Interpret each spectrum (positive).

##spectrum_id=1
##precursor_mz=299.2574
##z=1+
69.0703:57 (C5H9+)
81.0702:29 (C6H9+)
83.0858:55 (C6H11+)
95.0856:38 (C7H11+)
97.1013:100 (C7H13+)
109.1012:26 (C8H13+ (C10H22O3 lost))
111.1168:49 (C8H15+ (C10H20O3 lost))
245.2258:46 (C18H29+ (3 H2O lost))
263.2361:88 (C18H31O+ (2 H2O lost))
281.2467:71 (C18H33O2+ (H2O lost))
Assignment: Composition C18H35O3+; not identified further. Estimated probability 1.00. Eluted at 731 s.

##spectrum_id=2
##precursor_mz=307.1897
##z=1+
97.1012:21 (C7H13+)
125.0958:38 (C8H13O+ (C10H14O3 lost))
137.0960:10 (C9H13O+ (C9H14O3 lost))
187.1480:13 (C14H19+ (C4H8O4 lost))
189.1115:42 (C9H17O4+ (C9H10 lost))
215.1426:32 (C15H19O+ (C3H8O3 lost))
233.1526:30 (C15H21O2+ (C3H6O2 lost))
261.1841:17 (C17H25O2+ (CH2O2 lost))
289.1789:100 (C18H25O3+ (H2O lost))
307.1891:31 (precursor)
Assignment: A weak lead: FA 18:5;O2, C18H26O4, [M+H]+. Estimated probability 0.65. Eluted at 763 s.

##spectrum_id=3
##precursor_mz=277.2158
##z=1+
81.0702:10 (C6H9+ (C12H20O2 lost))
93.0702:10 (C7H9+ (C11H20O2 lost))
95.0859:8 (C7H11+ (C11H18O2 lost))
107.0853:7 (C8H11+ (C10H18O2 lost))
121.1011:26 (C9H13+ (C9H16O2 lost))
135.1165:25 (C10H15+ (C8H14O2 lost))
149.1321:10 (C11H17+ (C7H12O2 lost))
259.1109:27
259.2039:7
277.2156:100 (precursor)
Assignment: Composition C18H29O2+; not identified further. Estimated probability 1.00. Eluted at 776 s.

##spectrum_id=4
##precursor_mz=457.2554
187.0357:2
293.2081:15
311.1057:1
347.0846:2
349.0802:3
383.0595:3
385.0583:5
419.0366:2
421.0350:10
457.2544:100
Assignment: C25H38NaO6+; most likely C25H38O6 as [M+Na]+. No structure assigned. Eluted at 793 s.

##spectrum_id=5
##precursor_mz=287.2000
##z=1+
88.0218:3
119.9935:29
171.0799:5 (C12H11O+ (C7H16O lost))
213.1266:15 (C15H17O+ (C4H10O lost))
227.1424:22 (C16H19O+ (C3H8O lost))
244.1449:1
245.1539:1
269.1891:20 (C19H25O+ (H2O lost))
269.2187:1
287.1997:100 (precursor)
Assignment: C19H27O2+; most likely C19H26O2 as [M+H]+. No structure assigned. Estimated probability 0.73. Eluted at 839 s.
Chance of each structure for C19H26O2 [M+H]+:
1,12-dihydroxy-20-norabieta-5(10),8,11,13-tetraene, CC(C)c1cc2c(cc1O)C1=C(CC2)C(C)(C)CCC1O, p=0.09
COc1cc2c(cc1C(C)C)C=C1C(C)(O)CCCC12C, p=0.05
not listed, p=0.86

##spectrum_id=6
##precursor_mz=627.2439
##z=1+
503.2069:3
531.1995:2
533.2184:5 (C32H29N4O4+ (C2H6O4 lost))
549.2114:30 (C32H29N4O5+ (C2H6O3 lost))
559.1954:3
568.2329:3
577.2063:9 (C33H29N4O6+ (CH6O2 lost))
595.2189:3 (C33H31N4O7+ (CH4O lost))
609.2332:20 (C34H33N4O7+ (H2O lost))
627.2432:100 (precursor)
Assignment: Best ion formula, uncertain: C34H35N4O8+. Estimated probability 0.87. Eluted at 872 s.
Chance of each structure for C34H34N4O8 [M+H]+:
C=CC1=C(C)C(C=c2[nH]c(=C3c4[nH]c(-c5[nH]c(C=O)c(C)c5CCO)c(C)c4C(=O)C3C(=O)OC)c(CCC(=O)O)c2C)=NC1=O, p=0.13
not listed, p=0.87

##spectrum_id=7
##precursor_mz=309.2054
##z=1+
107.0857:6 (C8H11+)
109.1010:5 (C8H13+)
165.0904:11 (C10H13O2+ (C8H16O2 lost))
171.1007:10 (C9H15O3+ (C9H14O lost))
179.1062:14 (C11H15O2+ (C7H14O2 lost))
245.1901:6 (C17H25O+ (CH2O2 + H2O lost))
263.1998:9 (C17H27O2+ (CH2O2 lost))
286.0283:5
291.1948:100 (C18H27O3+ (H2O lost))
291.2278:5
Assignment: A weak lead: FA 18:4;O2, C18H28O4, [M+H]+. Estimated probability 0.56. Eluted at 901 s.

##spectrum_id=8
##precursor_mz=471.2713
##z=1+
53.0114:1
88.9609:1
172.1157:1
187.0364:2 (C9H8NaO3+)
275.1994:1 (C18H27O2+ (C8H13NaO4 lost))
307.2235:15 (C17H32NaO3+ (C9H8O3 lost))
378.4022:1
399.0702:1
435.0504:2
471.2701:100 (precursor)
Assignment: Best ion formula, uncertain: C26H40NaO6+. A better scan would help confirm this. Estimated probability 0.87. Eluted at 917 s.

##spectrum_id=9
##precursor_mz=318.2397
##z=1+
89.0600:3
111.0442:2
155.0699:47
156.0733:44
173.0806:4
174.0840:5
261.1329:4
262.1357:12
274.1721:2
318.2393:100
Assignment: Composition C18H33NNaO2+; not identified further. Another ion of the same compound would help confirm this. Eluted at 922 s.

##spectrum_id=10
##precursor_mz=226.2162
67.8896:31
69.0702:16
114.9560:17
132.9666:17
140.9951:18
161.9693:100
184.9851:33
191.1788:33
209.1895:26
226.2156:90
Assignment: Composition C14H28NO+; not identified further. Some main peaks are unassigned, so the spectrum may be mixed. Eluted at 927 s.

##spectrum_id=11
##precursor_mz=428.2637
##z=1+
67.8868:11
107.0859:2
135.1168:3
245.1905:3
263.1997:6 (C17H27O2+ (C5H11NO5 lost))
273.1839:6
291.1939:8
365.2308:53 (C21H33O5+ (CH5NO2 lost))
393.2269:3
411.2367:100 (C22H35O7+ (NH3 lost))
Assignment: C22H38NO7+; most likely C22H34O7 as [M+NH4]+. No structure assigned. Estimated probability 0.83. Eluted at 928 s.
Chance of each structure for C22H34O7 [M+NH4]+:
CC(C)(CCCCc1cc(O)c(O)c(CCCCC(C)(C)C(=O)O)c1O)C(=O)O, p=0.08
CC(C)(CCCCc1c(O)cc(O)c(O)c1CCCCC(C)(C)C(=O)O)C(=O)O, p=0.06
CC(C)(CCCCc1cc(O)c(CCCCC(C)(C)C(=O)O)c(O)c1O)C(=O)O, p=0.05
CC(C)(CCCCc1cc(O)c(O)c(O)c1CCCCC(C)(C)C(=O)O)C(=O)O, p=0.04
not listed, p=0.77

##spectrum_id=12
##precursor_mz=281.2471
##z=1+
69.0704:55 (C5H9+)
81.0703:32 (C6H9+)
83.0859:62 (C6H11+ (C12H22O2 lost))
95.0858:30 (C7H11+ (C11H22O2 lost))
97.1013:82 (C7H13+ (C11H20O2 lost))
109.1013:31 (C8H13+ (C10H20O2 lost))
111.1169:40 (C8H15+ (C10H18O2 lost))
245.2258:57 (C18H29+ (2 H2O lost))
263.2364:66 (C18H31O+ (H2O lost))
281.2463:100 (precursor)
Assignment: C18H33O2+; most likely C18H32O2 as [M+H]+. No structure assigned. Likely class: Fatty Acyls. Estimated probability 0.82. Eluted at 936 s.

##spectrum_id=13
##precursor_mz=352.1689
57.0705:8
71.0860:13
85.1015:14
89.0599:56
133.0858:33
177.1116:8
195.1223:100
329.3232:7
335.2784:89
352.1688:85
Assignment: Low-mass fragments fit 133.0858 C6H13O3+, 89.0599 C4H9O2+, 85.1015 C6H13+. Often a marker: 133.0858 (polyethylene glycol unit), 89.0599 (polyethylene glycol unit); isomers are possible. No formula scored well. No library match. Eluted at 938 s.

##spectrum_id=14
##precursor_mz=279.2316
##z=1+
57.0705:35 (C4H9+)
67.0547:18 (C5H7+)
81.0702:27 (C6H9+ (C12H22O2 lost))
95.0857:25 (C7H11+ (C11H20O2 lost))
109.1012:25 (C8H13+ (C10H18O2 lost))
123.1166:15 (C9H15+ (C9H16O2 lost))
127.1115:23 (C8H15O+ (C10H16O lost))
135.1165:17 (C10H15+ (C8H16O2 lost))
149.0231:62
279.2311:100 (precursor)
Assignment: Composition C18H31O2+; not identified further. Estimated probability 1.00. Eluted at 945 s.

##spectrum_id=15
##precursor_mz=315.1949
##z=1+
109.1013:8 (C8H13+)
148.0249:6
151.0954:2
255.1735:23 (C18H23O+ (C2H4O2 lost))
273.1838:15 (C18H25O2+ (C2H2O lost))
311.2103:2
315.1953:100 (precursor)
Assignment: C20H27O3+; most likely C20H26O3 as [M+H]+. No structure assigned. Estimated probability 0.81. Eluted at 947 s.
Chance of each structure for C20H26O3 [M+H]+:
CC(=O)OC1CCC2C3C=CC4=CC(=O)CCC4C3CCC12C, p=0.17
COC(=O)C1(C)CCCC2(C)c3cc(C(C)=O)ccc3CCC12, p=0.04
not listed, p=0.79

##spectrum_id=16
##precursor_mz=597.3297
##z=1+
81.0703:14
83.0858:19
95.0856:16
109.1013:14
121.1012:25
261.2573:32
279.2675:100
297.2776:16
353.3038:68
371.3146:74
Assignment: Low-mass fragments fit 121.1012 C9H13+, 109.1013 C8H13+, 95.0856 C7H11+, 83.0858 C6H11+, 81.0703 C6H9+. Tentative formulas, best first: C28H55O9P2+ 0.46; C28H53O11S+ 0.08. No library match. Eluted at 1039 s.

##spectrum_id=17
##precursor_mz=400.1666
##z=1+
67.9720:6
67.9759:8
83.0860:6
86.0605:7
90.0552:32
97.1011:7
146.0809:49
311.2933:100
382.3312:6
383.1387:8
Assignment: Low-mass fragments fit 146.0809 C6H12NO3+, 97.1011 C7H13+, 90.0552 C3H8NO2+. No formula scored well. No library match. Eluted at 1061 s.

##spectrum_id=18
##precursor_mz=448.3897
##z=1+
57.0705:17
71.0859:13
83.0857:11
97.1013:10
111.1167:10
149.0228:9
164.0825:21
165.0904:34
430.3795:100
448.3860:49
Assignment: Precursor loses H2O to 430.3795. Low-mass fragments fit 149.0228 C8H5O3+, 111.1167 C8H15+, 97.1013 C7H13+, 83.0857 C6H11+, 71.0859 C5H11+. Tentative formulas, best first: C27H50N3O2+ 0.28. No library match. Eluted at 1077 s.

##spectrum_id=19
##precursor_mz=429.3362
57.0705:12 (C4H9+)
71.0859:12 (C5H11+)
85.1014:7 (C6H13+)
163.1113:17 (C11H15O+)
165.0907:100 (C10H13O2+)
177.0909:8 (C11H13O2+)
191.1064:10 (C12H15O2+)
205.1226:11 (C13H17O2+)
219.1369:7 (C14H19O2+)
289.2153:10 (C19H29O2+ (C9H16O lost))
Assignment: Best ion formula, uncertain: C28H45O3+. A better scan would help confirm this. Estimated probability 0.68. Eluted at 1084 s.
Chance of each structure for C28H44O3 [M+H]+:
CCC1CCC(C)C2C(=O)C3C(C)C4(C)C(=O)C(C(C)=O)C(C)CC4(C)CC3(C)CC12, p=0.15
not listed, p=0.85

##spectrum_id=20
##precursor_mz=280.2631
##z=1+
69.0704:9 (C5H9+)
81.0703:14 (C6H9+ (C12H25NO lost))
83.0858:11 (C6H11+ (C12H23NO lost))
95.0858:17 (C7H11+ (C11H23NO lost))
97.1014:10 (C7H13+ (C11H21NO lost))
109.1012:17 (C8H13+ (C10H21NO lost))
123.1168:12 (C9H15+ (C9H19NO lost))
245.2257:29 (C18H29+ (H2O + NH3 lost))
263.2363:61 (C18H31O+ (NH3 lost))
280.2627:100 (precursor)
Assignment: C18H34NO+; most likely C18H33NO as [M+H]+. No structure assigned. Estimated probability 0.85. Eluted at 1093 s.

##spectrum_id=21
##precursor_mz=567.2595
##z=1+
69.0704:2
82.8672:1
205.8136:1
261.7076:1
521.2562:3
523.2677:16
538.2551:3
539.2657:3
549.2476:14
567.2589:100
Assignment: C33H35N4O5+; most likely C33H34N4O5 as [M+H]+. No structure assigned. Eluted at 1113 s.

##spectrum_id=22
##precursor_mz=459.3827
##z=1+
69.0704:39 (C5H9+)
95.0857:25 (C7H11+)
109.1012:24 (C8H13+)
135.1169:24 (C10H15+)
137.1326:25 (C10H17+)
147.1166:24 (C11H15+)
285.2207:24 (C20H29O+ (C10H22O2 lost))
423.3621:59 (C30H47O+ (2 H2O lost))
441.3724:100 (C30H49O2+ (H2O lost))
459.3841:85 (precursor)
Assignment: C30H51O3+; most likely C30H50O3 as [M+H]+. No structure assigned. Estimated probability 0.82. Eluted at 1125 s.

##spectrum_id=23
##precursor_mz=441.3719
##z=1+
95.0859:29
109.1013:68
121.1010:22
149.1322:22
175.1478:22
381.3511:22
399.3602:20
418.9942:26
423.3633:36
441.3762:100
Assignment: Precursor loses C2H4O2 to 381.3511. Low-mass fragments fit 149.1322 C11H17+, 121.1010 C9H13+, 109.1013 C8H13+. No formula scored well. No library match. Eluted at 1131 s.

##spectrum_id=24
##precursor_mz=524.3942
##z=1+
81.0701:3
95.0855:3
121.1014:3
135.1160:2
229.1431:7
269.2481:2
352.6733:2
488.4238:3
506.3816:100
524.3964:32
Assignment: Best ion formula, uncertain: C30H54NO6+. Eluted at 1143 s.

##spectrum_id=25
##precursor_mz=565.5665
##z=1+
95.0856:9 (C7H11+)
109.1011:9 (C8H13+)
281.2942:32 (C18H37N2+)
282.2786:88 (C18H36NO+)
299.3046:27 (C18H39N2O+)
309.3255:35 (C20H41N2+)
310.3098:100 (C20H40NO+)
327.3368:23 (C20H43N2O+)
547.4474:8
565.5636:96 (precursor)
Assignment: [M+H]+ of C36H72N2O2; probably N-[2-(hexadecanoylamino)ethyl]octadecanamide, CCCCCCCCCCCCCCCCCC(=O)NCCNC(=O)CCCCCCCCCCCCCCC or a near isomer. Estimated probability 0.71. Eluted at 1168 s.
Chance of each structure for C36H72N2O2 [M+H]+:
N-[2-(hexadecanoylamino)ethyl]octadecanamide, CCCCCCCCCCCCCCCCCC(=O)NCCNC(=O)CCCCCCCCCCCCCCC, p=0.71
not listed, p=0.29

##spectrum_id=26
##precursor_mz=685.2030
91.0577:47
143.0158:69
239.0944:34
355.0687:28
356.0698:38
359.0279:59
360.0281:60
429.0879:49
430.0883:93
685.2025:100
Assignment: No formula scored well. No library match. Eluted at 1170 s.

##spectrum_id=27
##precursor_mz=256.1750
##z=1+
89.0600:76 (C4H9O2+ (C6H17NO4 lost))
102.0910:4
133.0857:56 (C6H13O3+ (C4H13NO3 lost))
146.9692:3
151.0965:4 (C6H15O4+ (C4H11NO2 lost))
152.0659:3
177.1120:13 (C8H17O4+ (C2H9NO2 lost))
195.1224:5 (C8H19O5+ (C2H7NO lost))
221.1900:3
239.1483:100 (C10H23O6+ (NH3 lost))
Assignment: [M+NH4]+ of C10H22O6; probably pentaethylene glycol, OCCOCCOCCOCCOCCO or a near isomer. Likely class: Organooxygen compounds. Estimated probability 0.75. Eluted at 1185 s.
Chance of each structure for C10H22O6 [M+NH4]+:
pentaethylene glycol, OCCOCCOCCOCCOCCO, p=0.45
not listed, p=0.55

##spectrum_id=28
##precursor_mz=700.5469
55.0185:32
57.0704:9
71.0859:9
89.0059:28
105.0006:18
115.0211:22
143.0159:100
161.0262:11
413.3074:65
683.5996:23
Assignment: Low-mass fragments fit 71.0859 C5H11+. No formula scored well. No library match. Eluted at 1195 s.

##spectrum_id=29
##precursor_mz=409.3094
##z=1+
57.0704:3 (C4H9+)
67.9477:2
69.0704:15 (C5H9+)
83.0859:4 (C6H11+)
201.1265:2 (C14H17O+)
267.1742:4 (C19H23O+ (C9H18O lost))
284.1762:14 (C19H24O2+•)
285.1835:3
391.2992:2 (C28H39O+ (H2O lost))
409.3082:100 (precursor)
Assignment: Best ion formula, uncertain: C28H41O2+. Estimated probability 0.89. Eluted at 1196 s.

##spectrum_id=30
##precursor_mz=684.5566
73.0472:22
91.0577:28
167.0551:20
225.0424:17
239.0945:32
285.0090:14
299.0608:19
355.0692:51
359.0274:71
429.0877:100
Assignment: Reads as siloxane background ion. Estimated probability 0.95. Eluted at 1199 s.

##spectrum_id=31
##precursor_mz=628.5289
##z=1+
81.0701:10 (C6H9+)
95.0858:14 (C7H11+)
109.1013:18 (C8H13+)
123.1170:11 (C9H15+)
177.1636:11 (C13H21+)
187.1327:38 (C10H19O3+)
203.1788:20 (C15H23+)
229.1947:18 (C17H25+)
325.2896:12 (C24H37+)
407.3663:100 (C30H47+)
Assignment: Best ion formula, uncertain: C40H70NO4+. Estimated probability 0.53. Eluted at 1208 s.

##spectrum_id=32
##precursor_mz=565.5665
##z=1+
81.0703:17 (C6H9+)
95.0857:19 (C7H11+)
109.1010:17 (C8H13+)
281.2940:31 (C18H37N2+)
282.2784:100 (C18H36NO+)
299.3048:29 (C18H39N2O+)
309.3253:34 (C20H41N2+)
310.3097:94 (C20H40NO+)
327.3352:24
565.5643:100 (precursor)
Assignment: Tentatively N-[2-(hexadecanoylamino)ethyl]octadecanamide, CCCCCCCCCCCCCCCCCC(=O)NCCNC(=O)CCCCCCCCCCCCCCC or a related isomer (C36H72N2O2, [M+H]+). Estimated probability 0.67. Eluted at 1214 s.
Chance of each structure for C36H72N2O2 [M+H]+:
N-[2-(hexadecanoylamino)ethyl]octadecanamide, CCCCCCCCCCCCCCCCCC(=O)NCCNC(=O)CCCCCCCCCCCCCCC, p=0.67
not listed, p=0.33

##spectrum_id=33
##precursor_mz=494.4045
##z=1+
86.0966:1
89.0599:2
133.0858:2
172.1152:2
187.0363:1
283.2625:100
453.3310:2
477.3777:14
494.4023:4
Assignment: Composition C26H56NO7+; not identified further. A better scan would help confirm this. Some main peaks are unassigned, so the spectrum may be mixed. Eluted at 1215 s.

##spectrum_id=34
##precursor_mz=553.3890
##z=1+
57.0703:3 (C4H9+)
81.0701:3 (C6H9+)
89.0600:5
95.0856:3 (C7H11+)
109.1011:2 (C8H13+)
279.2315:6 (C18H31O2+)
297.2412:11 (C18H33O3+)
313.1799:38 (C20H25O3+)
536.4585:7
553.3875:100 (precursor)
Assignment: Best ion formula, uncertain: C35H53O5+. A better scan would help confirm this. Estimated probability 0.72. Eluted at 1220 s.

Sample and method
Organism: Solanum argenteum
MS platform: Q Exactive Plus
Study design: Herbarium leaf specimens from 15 Solanum species were profiled by untargeted LC-MS/MS. The design is a survey of species chemistry, with no treatment groups.
Preparation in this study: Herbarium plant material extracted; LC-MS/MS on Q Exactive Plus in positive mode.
Method: positive mode, Q Exactive Plus
Material: herbarium plant specimen
Data set: RFA Herbarium Solanum samples 2018
